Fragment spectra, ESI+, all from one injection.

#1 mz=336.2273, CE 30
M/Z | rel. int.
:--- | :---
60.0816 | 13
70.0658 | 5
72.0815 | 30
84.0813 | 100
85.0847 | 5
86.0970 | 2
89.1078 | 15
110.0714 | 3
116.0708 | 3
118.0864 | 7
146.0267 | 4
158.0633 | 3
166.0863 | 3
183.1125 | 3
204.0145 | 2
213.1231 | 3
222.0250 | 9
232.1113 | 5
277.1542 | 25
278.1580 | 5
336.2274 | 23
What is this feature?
C18H30N3O3+; most likely C18H30N3O3 as [M]+. No structure assigned. Likely class: Carboxylic acids and derivatives. Confidence 0.85. tR 423 s.
Ranked candidates for C18H30N3O3 [M]+: 0.21 C[N+](C)(C)CCCCC(N)C(=O)NC(Cc1ccccc1)C(=O)O (in silico); 0.79 something else
Peak assignments: 336.2274: precursor; 277.1542: C15H21N2O3+ loss of C3H9N; 118.0864: C5H12NO2+; 89.1078: C4H13N2+; 84.0813: C5H10N+; 72.0815: C4H10N+; 70.0658: C4H8N+; 60.0816: C3H10N+

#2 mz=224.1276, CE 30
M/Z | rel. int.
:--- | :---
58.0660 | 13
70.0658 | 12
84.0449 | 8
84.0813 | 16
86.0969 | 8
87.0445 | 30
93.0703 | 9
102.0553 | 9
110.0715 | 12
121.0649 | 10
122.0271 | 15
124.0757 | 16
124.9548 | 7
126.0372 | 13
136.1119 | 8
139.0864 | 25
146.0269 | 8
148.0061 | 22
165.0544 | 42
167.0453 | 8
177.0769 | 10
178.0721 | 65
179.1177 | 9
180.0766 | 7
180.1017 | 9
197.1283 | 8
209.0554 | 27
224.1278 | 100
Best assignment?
Tentative composition C12H18NO3+. This spectrum alone may not be enough to confirm it. tR 423 s.

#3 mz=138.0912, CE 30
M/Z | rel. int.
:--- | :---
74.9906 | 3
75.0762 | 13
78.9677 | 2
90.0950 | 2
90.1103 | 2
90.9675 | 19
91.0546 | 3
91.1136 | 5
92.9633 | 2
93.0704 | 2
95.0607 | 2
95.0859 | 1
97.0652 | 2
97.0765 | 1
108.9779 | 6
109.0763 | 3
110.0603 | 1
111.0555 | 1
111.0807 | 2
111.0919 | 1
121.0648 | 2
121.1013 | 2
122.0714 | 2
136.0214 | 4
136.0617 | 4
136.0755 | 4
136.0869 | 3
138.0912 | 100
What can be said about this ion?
Tentative composition C8H12NO+. tR 425 s.

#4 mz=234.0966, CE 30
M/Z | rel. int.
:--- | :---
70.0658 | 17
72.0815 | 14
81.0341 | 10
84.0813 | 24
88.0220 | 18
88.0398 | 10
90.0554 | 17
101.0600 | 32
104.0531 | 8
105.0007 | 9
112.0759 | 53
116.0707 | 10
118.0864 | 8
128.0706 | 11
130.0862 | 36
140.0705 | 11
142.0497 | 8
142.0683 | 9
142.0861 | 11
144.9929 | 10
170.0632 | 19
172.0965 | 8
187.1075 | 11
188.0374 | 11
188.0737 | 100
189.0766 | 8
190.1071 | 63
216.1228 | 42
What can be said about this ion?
Tentative composition C9H16NO6+. Confidence 0.65. The spectrum may be mixed. tR 427 s.
Peak assignments: 190.1071: C8H16NO4+ loss of CO2; 172.0965: C8H14NO3+ loss of CH2O3; 142.0861: C7H12NO2+ loss of C2H4O4; 142.0497: C6H8NO3+ loss of C3H8O3; 140.0705: C7H10NO2+ loss of C2H6O4; 130.0862: C6H12NO2+ loss of C3H4O4; 128.0706: C6H10NO2+ loss of C3H6O4; 118.0864: C5H12NO2+ loss of C4H4O4; 116.0707: C5H10NO2+ loss of C4H6O4; 112.0759: C6H10NO+ loss of C3H6O5; 101.0600: C5H9O2+ loss of C4H7NO4; 90.0554: C3H8NO2+ loss of C6H8O4; 88.0398: C3H6NO2+ loss of C6H10O4; 84.0813: C5H10N+ loss of C4H6O6; 81.0341: C5H5O+ loss of C4H11NO5; 72.0815: C4H10N+ loss of C5H6O6; 70.0658: C4H8N+ loss of C5H8O6

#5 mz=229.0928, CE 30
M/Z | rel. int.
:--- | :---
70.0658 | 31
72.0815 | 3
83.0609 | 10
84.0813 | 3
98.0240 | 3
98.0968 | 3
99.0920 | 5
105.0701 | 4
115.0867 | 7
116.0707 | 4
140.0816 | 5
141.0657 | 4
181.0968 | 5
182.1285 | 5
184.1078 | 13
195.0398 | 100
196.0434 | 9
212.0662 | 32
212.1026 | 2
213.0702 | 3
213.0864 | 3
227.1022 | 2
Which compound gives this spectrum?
Tentative composition C8H13N4O4+. Some main peaks are unassigned, so the spectrum may be mixed. tR 429 s.

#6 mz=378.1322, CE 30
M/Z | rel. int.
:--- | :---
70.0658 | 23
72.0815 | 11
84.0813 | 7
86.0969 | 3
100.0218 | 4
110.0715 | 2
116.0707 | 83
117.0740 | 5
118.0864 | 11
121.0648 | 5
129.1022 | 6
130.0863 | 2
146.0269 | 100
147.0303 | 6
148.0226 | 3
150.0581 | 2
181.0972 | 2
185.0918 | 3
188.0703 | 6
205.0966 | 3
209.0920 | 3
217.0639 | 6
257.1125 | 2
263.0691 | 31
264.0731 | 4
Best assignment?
By mass alone: 118.0864 C5H12NO2+, 116.0707 C5H10NO2+, 84.0813 C5H10N+, 72.0815 C4H10N+, 70.0658 C4H8N+. Possible markers: 70.0658 (proline immonium). Ranked ion formulas (unconfirmed): C14H24N3O7S+ (96% of fragment height). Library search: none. tR 429 s.

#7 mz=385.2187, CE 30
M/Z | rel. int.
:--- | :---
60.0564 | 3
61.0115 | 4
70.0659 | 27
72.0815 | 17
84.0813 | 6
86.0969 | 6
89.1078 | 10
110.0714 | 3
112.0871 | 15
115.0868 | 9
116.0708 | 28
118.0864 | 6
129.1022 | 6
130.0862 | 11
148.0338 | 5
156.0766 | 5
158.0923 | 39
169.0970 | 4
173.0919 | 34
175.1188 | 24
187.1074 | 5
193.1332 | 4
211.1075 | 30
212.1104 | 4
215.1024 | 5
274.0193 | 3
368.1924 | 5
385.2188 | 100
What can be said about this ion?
Mass differences fit NH3 to 368.1924. Ranked ion formulas (unconfirmed): C16H29N6O5+ (100% of fragment height). If right, neutral C16H28N6O5, [M+H]+. If C16H29N6O5+: peaks explained: 368.1924 C16H26N5O5+, 215.1024 C9H15N2O4+, 211.1075 C10H15N2O3+, 193.1332 C11H17N2O+, 187.1074 C8H15N2O3+, 175.1188 C6H15N4O2+, 173.0919 C7H13N2O3+, 169.0970 C8H13N2O2+, 158.0923 C6H12N3O2+, 156.0766 C6H10N3O2+, 130.0862 C6H12NO2+, 129.1022 C6H13N2O+, 118.0864 C5H12NO2+, 116.0708 C5H10NO2+, 115.0868 C5H11N2O+, 112.0871 C5H10N3+, 110.0714 C5H8N3+, 89.1078 C4H13N2+, 86.0969 C5H12N+, 84.0813 C5H10N+, 72.0815 C4H10N+, 70.0659 C4H8N+. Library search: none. tR 430 s.

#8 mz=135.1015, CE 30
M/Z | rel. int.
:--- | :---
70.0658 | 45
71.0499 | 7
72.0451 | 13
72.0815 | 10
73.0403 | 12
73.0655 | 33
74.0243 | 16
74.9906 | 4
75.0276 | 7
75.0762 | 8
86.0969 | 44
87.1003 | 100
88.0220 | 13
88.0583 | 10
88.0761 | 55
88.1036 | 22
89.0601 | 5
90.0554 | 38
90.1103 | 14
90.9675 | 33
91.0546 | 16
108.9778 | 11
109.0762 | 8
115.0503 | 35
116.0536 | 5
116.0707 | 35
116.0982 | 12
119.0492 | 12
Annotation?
By mass alone: 90.0554 C3H8NO2+, 88.0761 C4H10NO+, 86.0969 C5H12N+, 73.0655 C4H9O+, 72.0815 C4H10N+, 70.0658 C4H8N+. Possible markers: 86.0969 (leucine or isoleucine immonium), 70.0658 (proline immonium). Formula: undetermined. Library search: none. tR 430 s.

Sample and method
Organism: Mus musculus gut microbiota
Acquired on: Thermo Q Exactive Orbitrap
Sample metadata: time: 24 h; material: culture medium of fecal microbiota; treatment: 13C-cellulose; dose: 4 g/L; method: HILIC positive mode; chromatography: HILIC; SeQuant ZIC-HILIC (150 x 2.1mm, 5um)
Title: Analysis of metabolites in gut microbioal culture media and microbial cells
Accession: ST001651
